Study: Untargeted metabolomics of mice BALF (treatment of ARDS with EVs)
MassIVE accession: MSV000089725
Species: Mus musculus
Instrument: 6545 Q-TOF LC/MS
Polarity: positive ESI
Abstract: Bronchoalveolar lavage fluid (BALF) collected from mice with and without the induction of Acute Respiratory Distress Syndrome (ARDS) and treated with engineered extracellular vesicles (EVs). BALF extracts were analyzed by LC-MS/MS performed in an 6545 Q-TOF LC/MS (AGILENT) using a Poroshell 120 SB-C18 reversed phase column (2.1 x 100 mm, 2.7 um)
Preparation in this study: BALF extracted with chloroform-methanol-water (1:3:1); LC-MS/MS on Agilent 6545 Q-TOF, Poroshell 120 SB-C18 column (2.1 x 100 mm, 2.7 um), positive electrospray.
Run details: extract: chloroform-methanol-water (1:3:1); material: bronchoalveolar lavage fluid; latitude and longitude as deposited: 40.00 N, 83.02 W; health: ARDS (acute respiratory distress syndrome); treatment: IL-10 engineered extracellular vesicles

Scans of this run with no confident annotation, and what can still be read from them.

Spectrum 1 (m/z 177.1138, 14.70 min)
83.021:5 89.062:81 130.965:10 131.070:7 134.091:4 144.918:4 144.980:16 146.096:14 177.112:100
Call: Ion formula probably C8H17O4+. A better scan would help confirm this.

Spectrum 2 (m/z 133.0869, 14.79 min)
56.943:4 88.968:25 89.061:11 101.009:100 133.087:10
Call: Ion formula probably C6H13O3+. The call may need more than this one scan. Some main peaks are unassigned, so the spectrum may be mixed.

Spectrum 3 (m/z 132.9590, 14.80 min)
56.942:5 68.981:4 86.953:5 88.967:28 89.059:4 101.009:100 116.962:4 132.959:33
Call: Likely inorganic or metal-containing ion. A better scan would help confirm this.

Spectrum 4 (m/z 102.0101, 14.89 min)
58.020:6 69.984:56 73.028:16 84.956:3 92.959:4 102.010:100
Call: Losses from the precursor: CH4O to 69.984, CO2 to 58.020.

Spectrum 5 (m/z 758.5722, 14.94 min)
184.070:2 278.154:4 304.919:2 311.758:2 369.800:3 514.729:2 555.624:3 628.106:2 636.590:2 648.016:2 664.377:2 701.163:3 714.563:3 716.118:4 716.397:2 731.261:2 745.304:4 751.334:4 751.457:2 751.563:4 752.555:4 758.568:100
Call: Ion formula probably C42H81NO8P+.

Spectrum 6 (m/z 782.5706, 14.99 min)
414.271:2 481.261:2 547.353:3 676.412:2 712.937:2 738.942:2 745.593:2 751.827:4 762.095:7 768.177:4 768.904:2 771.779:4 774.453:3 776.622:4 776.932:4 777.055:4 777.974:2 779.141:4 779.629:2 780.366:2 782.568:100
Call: Ion formula probably C42H82NNaO8P+. A better scan would help confirm this.

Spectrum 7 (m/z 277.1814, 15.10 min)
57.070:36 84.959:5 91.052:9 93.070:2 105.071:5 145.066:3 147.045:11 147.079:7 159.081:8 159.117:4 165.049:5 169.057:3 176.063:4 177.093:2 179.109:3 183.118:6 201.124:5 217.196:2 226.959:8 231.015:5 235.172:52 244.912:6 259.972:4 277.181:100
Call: Likely formula C17H24O3 ([M+H]+, ion C17H25O3+).
Fragment ions: m/z 57.070 C4H9+; m/z 93.070 C7H9+; m/z 105.071 C8H9+; m/z 145.066 C10H9O+; m/z 147.045 C9H7O2+; m/z 159.081 C11H11O+; m/z 159.117 C12H15+; m/z 179.109 C11H15O2+; m/z 183.118 C14H15+; m/z 235.172 C15H23O2+; m/z 277.181 C17H25O3+ precursor

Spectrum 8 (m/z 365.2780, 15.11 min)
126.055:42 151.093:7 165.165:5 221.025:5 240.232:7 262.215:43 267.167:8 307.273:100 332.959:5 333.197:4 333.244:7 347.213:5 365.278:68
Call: [M+Na]+ of C19H38N2O3; probably Lauramidopropyl betaine, CCCCCCCCCCCC(=O)NCCC[N+](C)(C)CC(=O)[O-] or a near isomer. Class: Carboxylic acids and derivatives.
Fragment ions: m/z 126.055 C6H8NO2+; m/z 165.165 C12H21+; m/z 240.232 C15H30NO+; m/z 267.167 C12H24N2NaO3+; m/z 365.278 C19H38N2NaO3+ precursor
Possible structures for C19H38N2O3 [M+Na]+ (probability): 90% Lauramidopropyl betaine, CCCCCCCCCCCC(=O)NCCC[N+](C)(C)CC(=O)[O-]; 10% not listed

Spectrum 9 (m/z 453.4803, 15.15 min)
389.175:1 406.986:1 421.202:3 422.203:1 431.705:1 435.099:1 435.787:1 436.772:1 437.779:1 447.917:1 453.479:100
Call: The ion is C29H61N2O+. A better scan would help confirm this.

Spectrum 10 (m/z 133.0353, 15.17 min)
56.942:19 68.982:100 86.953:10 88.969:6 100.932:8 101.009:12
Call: Likely magnesium adduct ion: MgC3H9O4+.

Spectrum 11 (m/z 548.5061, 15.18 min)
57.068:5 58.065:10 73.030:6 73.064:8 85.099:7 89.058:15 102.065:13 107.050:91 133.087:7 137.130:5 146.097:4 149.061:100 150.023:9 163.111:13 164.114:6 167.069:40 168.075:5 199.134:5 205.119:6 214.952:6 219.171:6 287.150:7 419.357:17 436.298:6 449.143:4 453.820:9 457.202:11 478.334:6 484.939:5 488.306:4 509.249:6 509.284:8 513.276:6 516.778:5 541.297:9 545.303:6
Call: [M+NH4]+ of C35H62O3; a weak lead is Irganox 1076, CCCCCCCCCCCCCCCCCCOC(=O)CCc1cc(C(C)(C)C)c(O)c(C(C)(C)C)c1 or something close to it.
Fragment ions: m/z 73.030 C3H5O2+; m/z 73.064 C4H9O+; m/z 107.050 C7H7O+; m/z 149.061 C9H9O2+; m/z 163.111 C11H15O+; m/z 167.069 C9H11O3+; m/z 199.134 C11H19O3+; m/z 419.357 C27H47O3+
Possible structures for C35H62O3 [M+NH4]+ (probability): 45% Irganox 1076, CCCCCCCCCCCCCCCCCCOC(=O)CCc1cc(C(C)(C)C)c(O)c(C(C)(C)C)c1; 55% not listed

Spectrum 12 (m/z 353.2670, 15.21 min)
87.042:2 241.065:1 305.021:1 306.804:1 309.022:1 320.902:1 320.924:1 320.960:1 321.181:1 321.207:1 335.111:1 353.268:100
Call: The ion is C19H38NaO4+. This ion alone may not settle the call.

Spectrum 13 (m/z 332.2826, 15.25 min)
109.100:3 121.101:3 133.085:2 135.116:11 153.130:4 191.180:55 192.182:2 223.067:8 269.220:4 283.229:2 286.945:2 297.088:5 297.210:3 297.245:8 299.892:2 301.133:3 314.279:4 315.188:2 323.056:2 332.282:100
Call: The ion is C18H38NO4+. A better scan would help confirm this.

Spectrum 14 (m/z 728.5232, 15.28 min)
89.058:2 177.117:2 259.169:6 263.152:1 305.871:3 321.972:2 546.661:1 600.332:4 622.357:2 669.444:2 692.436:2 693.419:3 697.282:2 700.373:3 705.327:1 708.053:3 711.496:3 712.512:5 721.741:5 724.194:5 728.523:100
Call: Ion formula probably C38H76NNaO8P+. A better scan would help confirm this.

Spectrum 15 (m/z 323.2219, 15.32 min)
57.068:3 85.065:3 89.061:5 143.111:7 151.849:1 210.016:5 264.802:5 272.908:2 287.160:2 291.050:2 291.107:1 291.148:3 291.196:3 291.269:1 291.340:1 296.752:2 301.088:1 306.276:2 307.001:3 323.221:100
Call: Losses from the precursor: CH4O to 291.196.

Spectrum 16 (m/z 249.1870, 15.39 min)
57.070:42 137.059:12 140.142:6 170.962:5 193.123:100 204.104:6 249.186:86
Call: Likely 3',5'-Bis(tert-butyl)-4'-hydroxyacetophenone, CC(=O)c1cc(C(C)(C)C)c(O)c(C(C)(C)C)c1 (C16H24O2, [M+H]+).
Fragment ions: m/z 57.070 C4H9+ (piece *C(C)(C)C); m/z 137.059 C8H9O2+; m/z 193.123 C12H17O2+ (piece *c1cc(C(C)=O)cc(C(C)(C)C)c1O); m/z 249.186 C16H25O2+ precursor
Possible structures for C16H24O2 [M+H]+ (probability): 75% 3',5'-Bis(tert-butyl)-4'-hydroxyacetophenone, CC(=O)c1cc(C(C)(C)C)c(O)c(C(C)(C)C)c1; 3% 1-(3,5-ditert-butyl-2-hydroxyphenyl)ethanone, CC(=O)c1cc(C(C)(C)C)cc(C(C)(C)C)c1O; 3% 7-tert-butyl-2,2,8-trimethyl-3,4-dihydrochromen-6-ol, Cc1c2c(cc(O)c1C(C)(C)C)CCC(C)(C)O2; 19% not listed
